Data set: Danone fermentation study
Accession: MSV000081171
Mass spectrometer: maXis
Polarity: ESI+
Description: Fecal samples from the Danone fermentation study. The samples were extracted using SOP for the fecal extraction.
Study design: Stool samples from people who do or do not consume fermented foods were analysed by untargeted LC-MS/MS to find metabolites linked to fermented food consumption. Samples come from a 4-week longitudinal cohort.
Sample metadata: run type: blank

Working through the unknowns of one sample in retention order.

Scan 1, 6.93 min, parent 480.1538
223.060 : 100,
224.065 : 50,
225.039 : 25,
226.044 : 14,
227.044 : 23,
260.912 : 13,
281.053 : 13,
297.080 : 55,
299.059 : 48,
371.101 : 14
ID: No formula scored well. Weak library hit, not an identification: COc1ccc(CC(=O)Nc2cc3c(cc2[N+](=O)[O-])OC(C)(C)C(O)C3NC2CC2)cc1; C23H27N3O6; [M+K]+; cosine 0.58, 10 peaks.

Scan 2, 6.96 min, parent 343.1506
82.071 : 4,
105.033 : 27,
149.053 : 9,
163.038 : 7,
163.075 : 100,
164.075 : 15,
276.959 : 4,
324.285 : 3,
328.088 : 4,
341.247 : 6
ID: Formula candidates: C13H28O8P+, score 0.15. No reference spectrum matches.

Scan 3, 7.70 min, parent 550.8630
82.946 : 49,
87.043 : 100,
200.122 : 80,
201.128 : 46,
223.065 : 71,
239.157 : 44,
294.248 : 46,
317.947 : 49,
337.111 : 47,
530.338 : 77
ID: By mass alone: 87.043 C4H7O2+. No formula scored well. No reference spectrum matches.

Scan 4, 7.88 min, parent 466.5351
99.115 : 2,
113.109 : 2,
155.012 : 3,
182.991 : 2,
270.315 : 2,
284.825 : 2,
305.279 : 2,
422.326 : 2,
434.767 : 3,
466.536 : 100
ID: Tentative composition C32H68N+.

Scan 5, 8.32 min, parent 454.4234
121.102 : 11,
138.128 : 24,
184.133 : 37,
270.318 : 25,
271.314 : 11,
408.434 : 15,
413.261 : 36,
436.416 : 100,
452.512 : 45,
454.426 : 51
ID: C28H56NO3+; most likely C28H55NO3 as [M+H]+. No structure assigned. A better scan would help confirm this.
Peaks: 121.102 = C9H13+ | 138.128 = C9H16N+ | 184.133 = C10H18NO2+ | 436.416 = C28H54NO2+ (H2O lost) | 454.426 = C28H56NO3+ precursor
Chance of each structure for C28H55NO3 [M+H]+: 10-(octadecylamino)-10-oxodecanoic acid, CCCCCCCCCCCCCCCCCCNC(=O)CCCCCCCCC(=O)O: 30% | something else: 70%

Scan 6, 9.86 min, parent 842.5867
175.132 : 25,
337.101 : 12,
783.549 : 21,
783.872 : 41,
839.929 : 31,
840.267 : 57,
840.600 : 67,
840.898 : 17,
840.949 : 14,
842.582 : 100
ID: No formula scored well. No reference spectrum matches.

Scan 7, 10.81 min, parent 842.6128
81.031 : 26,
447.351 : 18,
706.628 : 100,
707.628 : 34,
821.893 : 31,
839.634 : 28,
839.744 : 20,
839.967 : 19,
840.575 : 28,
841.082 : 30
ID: No formula scored well. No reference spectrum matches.
